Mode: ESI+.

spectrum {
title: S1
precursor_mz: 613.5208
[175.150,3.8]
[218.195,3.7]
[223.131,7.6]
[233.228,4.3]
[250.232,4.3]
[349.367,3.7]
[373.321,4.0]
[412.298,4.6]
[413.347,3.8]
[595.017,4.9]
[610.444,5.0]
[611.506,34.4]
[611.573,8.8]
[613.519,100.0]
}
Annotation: Tentative composition C40H69O4+. tR 14.4 min.

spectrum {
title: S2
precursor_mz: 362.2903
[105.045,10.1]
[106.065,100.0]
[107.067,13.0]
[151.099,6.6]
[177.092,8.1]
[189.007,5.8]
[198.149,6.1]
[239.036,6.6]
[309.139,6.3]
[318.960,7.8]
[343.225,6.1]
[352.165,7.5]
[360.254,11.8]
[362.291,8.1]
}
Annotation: Low-mass fragments fit 106.065 C7H8N+. Ranked ion formulas (unconfirmed): C19H40NO5+ (score 0.31, explains 42%). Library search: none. tR 12.7 min.

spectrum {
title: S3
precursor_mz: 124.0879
[78.033,1.9] = C5H4N+ (CH6N2 lost)
[80.049,1.9] = C5H6N+ (CH4N2 lost)
[83.057,2.0]
[122.027,0.9]
[124.088,100.0] = C6H10N3+ precursor
}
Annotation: Tentative composition C6H10N3+. tR 11.5 min.

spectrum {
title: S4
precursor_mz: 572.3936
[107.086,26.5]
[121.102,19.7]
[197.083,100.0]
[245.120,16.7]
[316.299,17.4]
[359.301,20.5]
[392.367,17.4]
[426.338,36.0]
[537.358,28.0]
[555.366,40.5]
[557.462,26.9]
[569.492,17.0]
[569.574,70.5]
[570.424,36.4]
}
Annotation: Precursor loses NH3 to 555.366, H2O + NH3 to 537.358, C6H10O4 to 426.338. Low-mass fragments fit 121.102 C9H13+, 107.086 C8H11+. Formula: undetermined. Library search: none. tR 11.0 min.

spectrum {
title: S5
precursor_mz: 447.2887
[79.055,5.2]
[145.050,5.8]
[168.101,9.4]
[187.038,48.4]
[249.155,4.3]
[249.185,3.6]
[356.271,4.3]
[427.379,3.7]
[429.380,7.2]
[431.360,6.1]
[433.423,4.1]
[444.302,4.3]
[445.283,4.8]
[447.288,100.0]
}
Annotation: Low-mass fragments fit 79.055 C6H7+. Formula: undetermined. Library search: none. tR 11.5 min.

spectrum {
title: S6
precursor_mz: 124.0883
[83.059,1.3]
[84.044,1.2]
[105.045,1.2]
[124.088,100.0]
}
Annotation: Tentative composition C6H10N3+. This scan alone may not settle the call. tR 13.2 min.

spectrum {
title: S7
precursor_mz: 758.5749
[101.071,11.7]
[184.076,100.0] = C12H10NO+
[185.077,5.3]
[756.489,13.3]
[756.998,10.6]
[758.579,21.4]
}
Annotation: C42H81NO8P+; most likely C42H80NO8P as [M+H]+. No structure assigned. Likely class: Glycerophospholipids. This scan alone may not settle the call. tR 12.4 min.

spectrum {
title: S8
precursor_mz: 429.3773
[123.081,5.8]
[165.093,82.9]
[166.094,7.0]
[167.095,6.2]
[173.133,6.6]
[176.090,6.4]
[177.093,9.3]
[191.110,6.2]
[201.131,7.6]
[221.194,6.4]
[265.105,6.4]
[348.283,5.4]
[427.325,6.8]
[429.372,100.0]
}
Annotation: Ion formula C29H49O2+; adduct and structure open. This scan alone may not settle the call. tR 13.5 min.

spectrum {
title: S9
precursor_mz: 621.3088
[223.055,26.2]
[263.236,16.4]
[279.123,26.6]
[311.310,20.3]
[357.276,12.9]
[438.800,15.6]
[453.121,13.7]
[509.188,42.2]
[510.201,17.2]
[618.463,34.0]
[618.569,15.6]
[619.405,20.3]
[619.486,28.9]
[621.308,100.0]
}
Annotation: Ion formula C33H51O7P2+; adduct and structure open. This scan alone may not settle the call. tR 11.8 min.

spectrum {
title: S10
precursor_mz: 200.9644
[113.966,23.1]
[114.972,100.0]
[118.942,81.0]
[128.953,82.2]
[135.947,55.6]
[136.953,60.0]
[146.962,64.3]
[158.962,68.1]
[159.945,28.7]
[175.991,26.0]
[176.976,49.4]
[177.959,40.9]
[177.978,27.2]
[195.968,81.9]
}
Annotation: Likely inorganic or metal-containing ion. This scan alone may not settle the call. tR 15.0 min.

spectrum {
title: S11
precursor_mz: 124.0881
[83.061,0.7] = C4H7N2+ (C2H3N lost)
[84.040,0.6]
[95.049,0.9]
[115.963,0.9]
[124.088,100.0] = C6H10N3+ precursor
}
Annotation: Tentative composition C6H10N3+. This scan alone may not settle the call. tR 12.6 min.

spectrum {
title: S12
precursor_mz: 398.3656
[86.097,53.7] = C5H12N+
[121.098,12.5]
[132.103,100.0] = C6H14NO2+
[204.925,11.7]
[212.110,11.7]
[258.110,12.1]
[274.150,13.0]
[319.172,11.3]
[333.790,11.3]
[343.214,12.1]
[352.356,11.7] = C23H46NO+ (CH2O2 lost)
[380.349,14.7] = C24H46NO2+ (H2O lost)
[383.346,11.3]
[396.457,14.3]
}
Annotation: C24H48NO3+; most likely C24H47NO3 as [M+H]+. No structure assigned. Likely class: Carboxylic acids and derivatives. tR 11.1 min.
Chance of each structure for C24H47NO3 [M+H]+: 3-methyl-2-(octadecanoylamino)pentanoic acid, CCCCCCCCCCCCCCCCCC(=O)NC(C(=O)O)C(C)CC: 31%; 4-methyl-2-(octadecanoylamino)pentanoic acid, CCCCCCCCCCCCCCCCCC(=O)NC(CC(C)C)C(=O)O: 5%; not listed: 64%

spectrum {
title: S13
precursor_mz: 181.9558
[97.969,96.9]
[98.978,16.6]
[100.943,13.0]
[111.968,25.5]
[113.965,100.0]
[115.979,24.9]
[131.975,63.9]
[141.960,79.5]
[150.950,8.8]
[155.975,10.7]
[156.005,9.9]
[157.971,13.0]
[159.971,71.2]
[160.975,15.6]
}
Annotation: Likely inorganic or metal-containing ion. tR 15.0 min.

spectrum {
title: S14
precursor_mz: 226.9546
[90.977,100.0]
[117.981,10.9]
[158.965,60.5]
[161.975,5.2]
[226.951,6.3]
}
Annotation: Likely inorganic or metal-containing ion. tR 14.6 min.

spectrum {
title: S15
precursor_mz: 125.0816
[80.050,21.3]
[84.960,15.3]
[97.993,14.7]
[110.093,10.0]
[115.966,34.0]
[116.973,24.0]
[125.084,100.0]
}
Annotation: Tentative composition C5H9N4+. This scan alone may not settle the call. tR 11.0 min.

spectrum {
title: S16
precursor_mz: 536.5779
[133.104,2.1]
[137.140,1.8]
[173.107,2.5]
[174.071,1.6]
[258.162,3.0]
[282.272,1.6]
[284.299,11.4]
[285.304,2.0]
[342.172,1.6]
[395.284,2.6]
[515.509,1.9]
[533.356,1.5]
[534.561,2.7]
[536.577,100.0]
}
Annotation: Tentative composition C36H74NO+. This scan alone may not settle the call. tR 12.1 min.

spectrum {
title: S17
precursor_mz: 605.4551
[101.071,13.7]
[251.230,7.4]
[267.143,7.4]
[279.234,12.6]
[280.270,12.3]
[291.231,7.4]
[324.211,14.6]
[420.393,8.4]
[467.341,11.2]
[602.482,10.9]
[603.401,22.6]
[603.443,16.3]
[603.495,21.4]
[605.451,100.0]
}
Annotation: Low-mass fragments fit 101.071 C4H9N2O+. Formula: undetermined. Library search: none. tR 13.0 min.

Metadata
Organism: Mus musculus
MS platform: maXis
Preparation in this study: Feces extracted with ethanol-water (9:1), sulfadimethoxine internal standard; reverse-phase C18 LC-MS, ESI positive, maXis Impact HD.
Time: 11 months
Antibiotics: none
Material: feces
Method: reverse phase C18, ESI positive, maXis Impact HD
Health: NASH, HCC, CD8KO
Extract: ethanol-water (9:1)
Strain: C57Bl/6
Treatment: high-fat diet
Genotype: Cd8a knockout
Title: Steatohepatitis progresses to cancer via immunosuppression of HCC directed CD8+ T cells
